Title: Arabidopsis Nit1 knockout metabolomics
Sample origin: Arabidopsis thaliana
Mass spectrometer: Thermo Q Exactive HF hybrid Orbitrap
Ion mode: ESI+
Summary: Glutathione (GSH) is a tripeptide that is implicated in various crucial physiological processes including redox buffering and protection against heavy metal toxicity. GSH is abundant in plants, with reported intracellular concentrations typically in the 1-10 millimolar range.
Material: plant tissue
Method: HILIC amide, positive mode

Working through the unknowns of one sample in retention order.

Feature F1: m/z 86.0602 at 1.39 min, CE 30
58.0656 (1) "C3H8N+ loss of CO"
68.0497 (1) "C4H6N+ loss of H2O"
69.0337 (6) "C4H5O+ loss of NH3"
86.0602 (100) "C4H8NO+ precursor"
Annotation: [M+H]+ of C4H7NO; a weak lead is 2-Pyrrolidinone, OC1=NCCC1 or something close to it.
Ranked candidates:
2-Pyrrolidinone, OC1=NCCC1 as [M+H]+ (0.33)
gamma-Aminobutyric acid, NCCCC(=O)O as [M+H-H2O]+ (0.05)
something else (0.62)

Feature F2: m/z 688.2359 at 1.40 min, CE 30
160.0758 (100) "C10H10NO+"
336.1084 (67) "C16H18NO7+"
Annotation: [2M+NH4]+ of C16H17NO7; a weak lead is COn1cc(CC2(O)C(=O)OC3C(O)COC32O)c2ccccc21 or something close to it. Another ion of the same compound would help confirm this.

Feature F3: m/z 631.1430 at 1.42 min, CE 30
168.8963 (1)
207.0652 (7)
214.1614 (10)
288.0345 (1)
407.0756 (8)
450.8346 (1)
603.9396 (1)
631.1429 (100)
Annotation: Ion formula probably C28H32KO14+. This scan alone may not settle the call.
